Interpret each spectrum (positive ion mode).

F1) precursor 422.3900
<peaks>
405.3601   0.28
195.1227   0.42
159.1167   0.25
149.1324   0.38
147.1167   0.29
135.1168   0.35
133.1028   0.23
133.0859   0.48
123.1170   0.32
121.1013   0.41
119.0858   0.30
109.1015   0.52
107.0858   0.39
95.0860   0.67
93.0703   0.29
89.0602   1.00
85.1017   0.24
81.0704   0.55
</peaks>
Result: By mass alone: 149.1324 C11H17+, 123.1170 C9H15+, 119.0858 C9H11+, 109.1015 C8H13+, 107.0858 C8H11+, 95.0860 C7H11+, 93.0703 C7H9+, 89.0602 C4H9O2+, 85.1017 C6H13+, 81.0704 C6H9+. Retention 5.8 min.

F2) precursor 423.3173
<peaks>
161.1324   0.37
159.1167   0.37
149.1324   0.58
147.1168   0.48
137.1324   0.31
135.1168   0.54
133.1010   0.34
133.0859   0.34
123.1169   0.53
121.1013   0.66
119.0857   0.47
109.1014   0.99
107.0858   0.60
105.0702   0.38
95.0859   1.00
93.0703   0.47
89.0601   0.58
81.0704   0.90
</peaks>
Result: By mass alone: 161.1324 C12H17+, 149.1324 C11H17+, 137.1324 C10H17+, 123.1169 C9H15+, 119.0857 C9H11+, 109.1014 C8H13+, 107.0858 C8H11+, 105.0702 C8H9+, 95.0859 C7H11+, 93.0703 C7H9+, 89.0601 C4H9O2+, 81.0704 C6H9+. Retention 5.9 min.

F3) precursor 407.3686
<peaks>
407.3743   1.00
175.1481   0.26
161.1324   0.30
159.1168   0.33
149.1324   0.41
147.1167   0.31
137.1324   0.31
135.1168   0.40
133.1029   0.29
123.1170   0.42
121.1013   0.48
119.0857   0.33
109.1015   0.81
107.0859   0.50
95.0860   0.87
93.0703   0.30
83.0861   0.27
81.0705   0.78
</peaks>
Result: Ranked ion formulas (unconfirmed): C30H47+, score 0.29. By mass alone: 161.1324 C12H17+, 149.1324 C11H17+, 137.1324 C10H17+, 123.1170 C9H15+, 119.0857 C9H11+, 109.1015 C8H13+, 107.0859 C8H11+, 95.0860 C7H11+, 93.0703 C7H9+, 83.0861 C6H11+, 81.0705 C6H9+. Retention 5.9 min.

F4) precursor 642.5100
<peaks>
286.0260   0.33
280.2632   1.00 C18H34NO+
171.0164   0.28
159.1168   0.29
147.1168   0.29
145.1012   0.27
135.1168   0.34
133.1030   0.34
133.0875   0.37
121.1013   0.49
119.0857   0.37 C9H11+
109.1015   0.43 C8H13+
107.0859   0.49 C8H11+
105.0702   0.30 C8H9+
95.0860   0.58 C7H11+
93.0703   0.39 C7H9+
89.0602   0.61 C4H9O2+
81.0704   0.51 C6H9+
</peaks>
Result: Best ion formula, uncertain: C33H72NO10+. A better scan would help confirm this. Retention 5.8 min.

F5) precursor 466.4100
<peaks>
449.3891   0.24
423.3272   0.11
239.1486   0.32 C10H23O6+
177.1121   0.12
149.1326   0.08 C11H17+
135.1169   0.10
133.0859   0.62
123.1185   0.09
121.1013   0.10
109.1014   0.15 C8H13+
107.0871   0.10
97.1026   0.11
95.0860   0.19 C7H11+
93.0704   0.08 C7H9+
89.0602   1.00
85.1017   0.20 C6H13+
83.0861   0.09 C6H11+
81.0704   0.15 C6H9+
</peaks>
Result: Tentatively CCCCCCCCCCCCCCCOCCOCCOCCOCCOCCO or a related isomer (C25H52O6, [M+NH4]+). Retention 5.8 min.
Possible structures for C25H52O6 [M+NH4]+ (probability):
CCCCCCCCCCCCCCCOCCOCCOCCOCCOCCO 34%
other 66%

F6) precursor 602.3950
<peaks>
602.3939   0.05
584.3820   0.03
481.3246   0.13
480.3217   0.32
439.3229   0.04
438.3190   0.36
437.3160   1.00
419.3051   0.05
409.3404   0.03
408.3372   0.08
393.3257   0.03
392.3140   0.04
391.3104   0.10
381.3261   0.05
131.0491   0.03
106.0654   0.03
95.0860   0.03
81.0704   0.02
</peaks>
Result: Ranked ion formulas (unconfirmed): C37H52N3O4+, score 0.21. Retention 5.8 min.

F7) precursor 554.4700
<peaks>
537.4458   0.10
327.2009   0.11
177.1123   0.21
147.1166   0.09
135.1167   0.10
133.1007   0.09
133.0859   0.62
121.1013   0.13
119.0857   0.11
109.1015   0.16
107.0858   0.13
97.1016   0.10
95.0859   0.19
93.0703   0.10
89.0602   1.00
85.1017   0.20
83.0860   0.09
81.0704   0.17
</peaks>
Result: Precursor loses NH3 to 537.4458. By mass alone: 119.0857 C9H11+, 109.1015 C8H13+, 107.0858 C8H11+, 97.1016 C7H13+, 95.0859 C7H11+, 93.0703 C7H9+, 89.0602 C4H9O2+, 85.1017 C6H13+, 83.0860 C6H11+, 81.0704 C6H9+. Retention 5.8 min.

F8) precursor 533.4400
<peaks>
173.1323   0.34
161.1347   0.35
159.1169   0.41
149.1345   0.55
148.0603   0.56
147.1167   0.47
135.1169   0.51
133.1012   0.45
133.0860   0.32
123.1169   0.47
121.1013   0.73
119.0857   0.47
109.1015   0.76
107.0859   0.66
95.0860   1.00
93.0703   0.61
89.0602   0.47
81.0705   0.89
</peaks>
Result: Ranked ion formulas (unconfirmed): C30H61O7+, score 0.53. Top candidate: [M+H]+ of C30H60O7. Assuming C30H61O7+: fragment formulas: 173.1323 C13H17+, 123.1169 C9H15+, 119.0857 C9H11+, 109.1015 C8H13+, 107.0859 C8H11+, 95.0860 C7H11+, 93.0703 C7H9+, 81.0705 C6H9+. Retention 5.9 min.

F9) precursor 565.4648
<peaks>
173.1324   0.36 C13H17+
161.1347   0.48
159.1167   0.48
149.1324   0.48 C11H17+
147.1167   0.61
145.1031   0.41
135.1168   0.64
133.1012   0.56
125.0962   0.41 C8H13O+
123.1169   0.42 C9H15+
121.1013   0.83
119.0857   0.61 C9H11+
109.1014   0.92 C8H13+
107.0859   0.86 C8H11+
105.0702   0.43 C8H9+
95.0860   1.00 C7H11+
93.0713   0.65
81.0704   0.89 C6H9+
</peaks>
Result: Best ion formula, uncertain: C38H61O3+. This spectrum alone may not be enough to confirm it. Retention 5.8 min.

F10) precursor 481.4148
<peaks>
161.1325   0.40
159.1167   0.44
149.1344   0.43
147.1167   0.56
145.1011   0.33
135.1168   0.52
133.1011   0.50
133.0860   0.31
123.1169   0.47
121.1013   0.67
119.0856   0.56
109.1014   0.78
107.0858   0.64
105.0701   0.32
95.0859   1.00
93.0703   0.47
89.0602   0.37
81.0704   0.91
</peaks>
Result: By mass alone: 161.1325 C12H17+, 123.1169 C9H15+, 119.0856 C9H11+, 109.1014 C8H13+, 107.0858 C8H11+, 105.0701 C8H9+, 95.0859 C7H11+, 93.0703 C7H9+, 89.0602 C4H9O2+, 81.0704 C6H9+. Retention 5.9 min.

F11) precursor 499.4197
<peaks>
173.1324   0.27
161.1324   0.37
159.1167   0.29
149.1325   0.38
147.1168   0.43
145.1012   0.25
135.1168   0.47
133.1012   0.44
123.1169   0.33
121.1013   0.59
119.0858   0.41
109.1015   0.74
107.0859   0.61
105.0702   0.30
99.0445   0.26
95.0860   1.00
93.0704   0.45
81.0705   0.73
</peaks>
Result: Ranked ion formulas (unconfirmed): C27H55N4O4+, score 0.11. By mass alone: 173.1324 C13H17+, 161.1324 C12H17+, 149.1325 C11H17+, 123.1169 C9H15+, 119.0858 C9H11+, 109.1015 C8H13+, 107.0859 C8H11+, 105.0702 C8H9+, 95.0860 C7H11+, 93.0704 C7H9+, 81.0705 C6H9+. Retention 5.8 min.

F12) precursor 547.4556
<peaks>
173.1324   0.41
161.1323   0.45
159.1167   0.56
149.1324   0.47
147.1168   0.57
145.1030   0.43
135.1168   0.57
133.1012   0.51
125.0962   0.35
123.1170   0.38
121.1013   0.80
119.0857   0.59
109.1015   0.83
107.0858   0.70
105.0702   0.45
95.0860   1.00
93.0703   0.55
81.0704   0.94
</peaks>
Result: Ranked ion formulas (unconfirmed): C31H63O7+, score 0.79. Top candidate: [M+H]+ of C31H62O7. Assuming C31H63O7+: peaks explained: 173.1324 C13H17+, 161.1323 C12H17+, 149.1324 C11H17+, 125.0962 C8H13O+, 123.1170 C9H15+, 119.0857 C9H11+, 109.1015 C8H13+, 107.0858 C8H11+, 105.0702 C8H9+, 95.0860 C7H11+, 93.0703 C7H9+, 81.0704 C6H9+. Retention 5.9 min.

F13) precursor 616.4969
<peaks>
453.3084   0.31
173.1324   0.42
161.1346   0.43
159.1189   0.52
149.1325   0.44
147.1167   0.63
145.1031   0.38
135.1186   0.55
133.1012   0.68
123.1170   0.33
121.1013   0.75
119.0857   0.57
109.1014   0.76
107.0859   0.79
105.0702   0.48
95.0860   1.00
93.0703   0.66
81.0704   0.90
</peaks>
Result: By mass alone: 173.1324 C13H17+, 149.1325 C11H17+, 123.1170 C9H15+, 119.0857 C9H11+, 109.1014 C8H13+, 107.0859 C8H11+, 105.0702 C8H9+, 95.0860 C7H11+, 93.0703 C7H9+, 81.0704 C6H9+. Retention 5.8 min.

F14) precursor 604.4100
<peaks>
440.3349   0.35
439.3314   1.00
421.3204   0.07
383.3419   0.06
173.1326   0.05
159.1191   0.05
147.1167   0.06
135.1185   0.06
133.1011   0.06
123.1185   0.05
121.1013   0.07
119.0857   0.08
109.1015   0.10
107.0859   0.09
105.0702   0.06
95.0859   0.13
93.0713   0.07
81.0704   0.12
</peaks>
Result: By mass alone: 173.1326 C13H17+, 119.0857 C9H11+, 109.1015 C8H13+, 107.0859 C8H11+, 105.0702 C8H9+, 95.0859 C7H11+, 81.0704 C6H9+. Retention 5.9 min.

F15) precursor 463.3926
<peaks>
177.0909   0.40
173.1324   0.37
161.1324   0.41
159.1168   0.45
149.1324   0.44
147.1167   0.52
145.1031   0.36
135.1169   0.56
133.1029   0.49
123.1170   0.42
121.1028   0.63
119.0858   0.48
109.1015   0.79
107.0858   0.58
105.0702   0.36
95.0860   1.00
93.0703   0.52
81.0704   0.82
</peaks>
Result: Ranked ion formulas (unconfirmed): C33H51O+, score 0.72. Assuming C33H51O+: main product ions: 173.1324 C13H17+, 161.1324 C12H17+, 149.1324 C11H17+, 123.1170 C9H15+, 119.0858 C9H11+, 109.1015 C8H13+, 107.0858 C8H11+, 105.0702 C8H9+, 95.0860 C7H11+, 93.0703 C7H9+, 81.0704 C6H9+. Retention 5.8 min.

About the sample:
Species named by the depositors: Homo sapiens
Acquired on: Q Exactive
Preparation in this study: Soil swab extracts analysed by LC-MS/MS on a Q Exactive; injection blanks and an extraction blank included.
Sample: setting: pine forest; health: post rupture; time: 10 days since placement; material: soil beneath corpse left hip; treatment: corpse decomposition
Title: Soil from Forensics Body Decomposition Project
